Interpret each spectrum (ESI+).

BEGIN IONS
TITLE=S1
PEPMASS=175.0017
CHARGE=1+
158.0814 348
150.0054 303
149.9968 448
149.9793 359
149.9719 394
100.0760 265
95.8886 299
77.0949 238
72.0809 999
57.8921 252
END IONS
Best ion formula, uncertain: C5H4KN4O+. This ion alone may not settle the call. Some main peaks are unassigned, so the spectrum may be mixed. The spectrum may be mixed. Observed at 5.7 min. CE 35.

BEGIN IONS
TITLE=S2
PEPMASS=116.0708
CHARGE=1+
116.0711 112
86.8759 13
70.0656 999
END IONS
C5H10NO2+; most likely C5H9NO2 as [M+H]+. No structure assigned. A better scan would help confirm this. Estimated probability 0.74. Observed at 5.8 min. CE 35.
Peaks: 70.0656 C4H8N+; 116.0711 precursor
Possible structures for C5H9NO2 [M+H]+ (probability): Proline, O=C(O)C1CCCN1: 0.33; none of these: 0.67

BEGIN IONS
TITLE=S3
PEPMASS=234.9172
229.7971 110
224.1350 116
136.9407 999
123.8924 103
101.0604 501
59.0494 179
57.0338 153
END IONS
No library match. Formula: undetermined. Losses from the precursor: H3PO4 to 136.9407. Observed at 5.8 min. CE 35.

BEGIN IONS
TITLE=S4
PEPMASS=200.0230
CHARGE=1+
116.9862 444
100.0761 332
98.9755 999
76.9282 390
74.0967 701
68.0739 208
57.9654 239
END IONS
Likely inorganic or metal-containing ion. Estimated probability 0.80. Observed at 5.8 min. CE 35.

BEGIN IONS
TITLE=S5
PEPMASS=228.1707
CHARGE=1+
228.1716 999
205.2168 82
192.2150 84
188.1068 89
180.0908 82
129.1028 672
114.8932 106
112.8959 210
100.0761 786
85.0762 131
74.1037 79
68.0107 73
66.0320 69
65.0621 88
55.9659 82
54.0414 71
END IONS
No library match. Tentative formulas, best first: C11H22N3O2+ 0.21. Observed at 5.8 min. CE 35.

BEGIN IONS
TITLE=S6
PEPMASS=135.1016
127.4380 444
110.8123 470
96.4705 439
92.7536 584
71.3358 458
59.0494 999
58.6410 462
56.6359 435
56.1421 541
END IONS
Composition C6H15O3+; not identified further. A better scan would help confirm this. Some main peaks are unassigned, so the spectrum may be mixed. Observed at 5.8 min. CE 35.

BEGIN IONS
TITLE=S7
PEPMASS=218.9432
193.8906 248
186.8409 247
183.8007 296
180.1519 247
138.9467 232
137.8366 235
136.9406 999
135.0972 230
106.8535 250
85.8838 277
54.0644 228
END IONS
Likely inorganic or metal-containing ion. Estimated probability 0.65. Observed at 5.8 min. CE 35.

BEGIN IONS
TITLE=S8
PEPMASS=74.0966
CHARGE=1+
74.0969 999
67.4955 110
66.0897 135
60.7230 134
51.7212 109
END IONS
Best ion formula, uncertain: C4H12N+. A better scan would help confirm this. Observed at 5.8 min. CE 35.

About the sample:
Sample origin: Vibrio cholerae
Instrument: Thermo Fusion Orbitrap
Method: hilic pos
Strain: N16961 background
Material: bacterial cells
This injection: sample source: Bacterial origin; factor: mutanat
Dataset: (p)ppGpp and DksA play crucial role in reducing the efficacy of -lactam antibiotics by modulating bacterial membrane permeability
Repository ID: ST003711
